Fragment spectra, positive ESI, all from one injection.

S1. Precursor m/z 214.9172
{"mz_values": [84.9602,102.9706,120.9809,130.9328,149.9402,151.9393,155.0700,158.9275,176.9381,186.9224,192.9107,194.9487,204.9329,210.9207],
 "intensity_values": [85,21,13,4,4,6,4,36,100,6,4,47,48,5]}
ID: Likely inorganic or metal-containing ion. Estimated probability 0.80. RT 11.1 min.

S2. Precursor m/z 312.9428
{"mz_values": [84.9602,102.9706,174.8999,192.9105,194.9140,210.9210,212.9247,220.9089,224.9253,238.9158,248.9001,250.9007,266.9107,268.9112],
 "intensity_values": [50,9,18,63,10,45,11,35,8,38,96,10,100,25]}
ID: Likely inorganic or metal-containing ion. Estimated probability 0.80. RT 11.1 min.

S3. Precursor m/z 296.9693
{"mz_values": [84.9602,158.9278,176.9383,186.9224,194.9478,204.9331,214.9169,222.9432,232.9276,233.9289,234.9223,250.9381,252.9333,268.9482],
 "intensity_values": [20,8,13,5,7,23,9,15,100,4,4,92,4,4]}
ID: Likely inorganic or metal-containing ion. Estimated probability 0.80. RT 11.1 min.

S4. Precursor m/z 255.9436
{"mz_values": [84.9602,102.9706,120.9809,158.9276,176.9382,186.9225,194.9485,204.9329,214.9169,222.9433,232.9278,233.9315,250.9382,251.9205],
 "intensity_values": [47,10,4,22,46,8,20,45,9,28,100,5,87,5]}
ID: Likely inorganic or metal-containing ion. Estimated probability 0.80. RT 11.1 min.

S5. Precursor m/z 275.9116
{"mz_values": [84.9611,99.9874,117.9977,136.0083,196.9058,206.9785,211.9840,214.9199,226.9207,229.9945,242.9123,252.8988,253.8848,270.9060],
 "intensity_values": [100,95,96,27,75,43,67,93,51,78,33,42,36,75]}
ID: Likely inorganic or metal-containing ion. Estimated probability 0.80. RT 11.1 min.

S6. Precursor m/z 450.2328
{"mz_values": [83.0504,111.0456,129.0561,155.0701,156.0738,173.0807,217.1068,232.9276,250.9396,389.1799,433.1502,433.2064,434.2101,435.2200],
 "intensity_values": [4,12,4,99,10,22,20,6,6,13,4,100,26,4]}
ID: [M+NH4]+ of C20H32O10, probably 1,4,7,14,17,20-hexaoxacyclohexacosane-8,13,21,26-tetrone, O=C1CCCCC(=O)OCCOCCOC(=O)CCCCC(=O)OCCOCCO1. Class: Carboxylic acids and derivatives. Estimated probability 0.74. RT 11.1 min.
Peak formulas, by exact mass: 83.0504 = C5H7O+; 111.0456 = C6H7O2+; 173.0807 = C8H13O4+; 217.1068 = C10H17O5+; 389.1799 = C18H29O9+ (loss of C2H7NO); 433.2064 = C20H33O10+ (loss of NH3)
Structure candidates for C20H32O10 [M+NH4]+, most likely first: 1,4,7,14,17,20-hexaoxacyclohexacosane-8,13,21,26-tetrone, O=C1CCCCC(=O)OCCOCCOC(=O)CCCCC(=O)OCCOCCO1: 0.74; something else: 0.26

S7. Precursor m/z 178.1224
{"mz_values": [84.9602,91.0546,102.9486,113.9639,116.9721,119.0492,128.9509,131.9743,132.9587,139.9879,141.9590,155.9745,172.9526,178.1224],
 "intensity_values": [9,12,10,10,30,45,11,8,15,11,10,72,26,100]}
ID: Ion formula probably C11H16NO+. Much of the strong signal is not assigned to this ion. RT 11.1 min.

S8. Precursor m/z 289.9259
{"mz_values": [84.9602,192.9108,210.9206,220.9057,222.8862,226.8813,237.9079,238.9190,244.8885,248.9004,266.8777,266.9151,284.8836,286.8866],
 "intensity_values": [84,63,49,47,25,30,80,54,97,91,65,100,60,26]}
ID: Likely inorganic or metal-containing ion. Estimated probability 0.80. RT 11.1 min.

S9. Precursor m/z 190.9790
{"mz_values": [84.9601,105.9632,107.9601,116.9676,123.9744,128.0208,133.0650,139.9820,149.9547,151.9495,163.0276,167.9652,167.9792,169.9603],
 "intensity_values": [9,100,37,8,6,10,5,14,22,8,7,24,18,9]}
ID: Likely inorganic or metal-containing ion. Estimated probability 0.80. RT 11.2 min.

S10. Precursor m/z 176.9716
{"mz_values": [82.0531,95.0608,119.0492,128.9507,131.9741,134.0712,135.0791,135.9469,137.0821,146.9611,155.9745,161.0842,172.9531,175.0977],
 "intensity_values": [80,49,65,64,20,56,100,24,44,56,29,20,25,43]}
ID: Likely inorganic or metal-containing ion. A better scan would help confirm this. Estimated probability 0.78. RT 11.2 min.

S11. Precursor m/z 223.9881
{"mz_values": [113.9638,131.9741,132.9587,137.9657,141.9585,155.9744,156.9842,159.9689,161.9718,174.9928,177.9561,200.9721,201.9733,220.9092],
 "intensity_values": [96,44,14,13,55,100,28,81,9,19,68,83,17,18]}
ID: Likely inorganic or metal-containing ion. Estimated probability 0.80. RT 11.2 min.

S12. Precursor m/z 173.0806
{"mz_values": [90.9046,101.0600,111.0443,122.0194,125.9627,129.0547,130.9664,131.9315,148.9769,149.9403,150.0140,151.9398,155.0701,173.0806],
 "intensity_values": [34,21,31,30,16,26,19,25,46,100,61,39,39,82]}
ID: Ion formula probably C8H13O4+. May be an in-source fragment. Much of the strong signal is not assigned to this ion. RT 11.2 min.

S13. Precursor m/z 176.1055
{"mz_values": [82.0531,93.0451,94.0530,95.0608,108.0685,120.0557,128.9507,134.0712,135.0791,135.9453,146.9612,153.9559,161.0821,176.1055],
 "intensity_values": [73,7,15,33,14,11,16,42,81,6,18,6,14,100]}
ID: Unassigned. RT 11.2 min.

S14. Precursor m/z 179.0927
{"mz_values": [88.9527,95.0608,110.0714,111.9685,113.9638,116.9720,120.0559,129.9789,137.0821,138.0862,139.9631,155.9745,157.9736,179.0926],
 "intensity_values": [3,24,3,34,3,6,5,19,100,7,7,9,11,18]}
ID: Ion formula probably C8H11N4O+. A better scan would help confirm this. Estimated probability 0.78. RT 11.2 min.
Peak formulas, by exact mass: 95.0608 = C5H7N2+ (loss of C3H4N2O); 120.0559 = C6H6N3+ (loss of C2H5NO); 137.0821 = C6H9N4+ (loss of C2H2O); 179.0926 = precursor

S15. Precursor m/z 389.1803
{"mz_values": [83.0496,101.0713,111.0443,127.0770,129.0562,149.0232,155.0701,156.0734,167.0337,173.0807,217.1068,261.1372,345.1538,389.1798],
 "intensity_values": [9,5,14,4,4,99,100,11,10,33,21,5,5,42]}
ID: [M+H]+ of C18H28O9; best candidate, uncertain: 1,4,7,14,17-pentaoxacyclotricosane-8,13,18,23-tetrone, O=C1CCCCC(=O)OCCOC(=O)CCCCC(=O)OCCOCCO1. Estimated probability 0.65. RT 11.2 min.
Peak formulas, by exact mass: 83.0496 = C5H7O+; 111.0443 = C6H7O2+; 129.0562 = C6H9O3+; 149.0232 = C8H5O3+; 167.0337 = C8H7O4+; 173.0807 = C8H13O4+; 217.1068 = C10H17O5+; 345.1538 = C16H25O8+ (loss of C2H4O); 389.1798 = precursor
Structure candidates for C18H28O9 [M+H]+, most likely first: 1,4,7,14,17-pentaoxacyclotricosane-8,13,18,23-tetrone, O=C1CCCCC(=O)OCCOC(=O)CCCCC(=O)OCCOCCO1: 0.65; something else: 0.35

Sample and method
Source: Homo sapiens
Mass spectrometer: Q Exactive
Preparation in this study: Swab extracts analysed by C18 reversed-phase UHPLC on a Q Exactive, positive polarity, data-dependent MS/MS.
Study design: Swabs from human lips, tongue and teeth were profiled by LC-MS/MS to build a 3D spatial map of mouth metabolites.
Material: mouth swab
Method: C18 RP-UHPLC, Q Exactive, positive mode
Study: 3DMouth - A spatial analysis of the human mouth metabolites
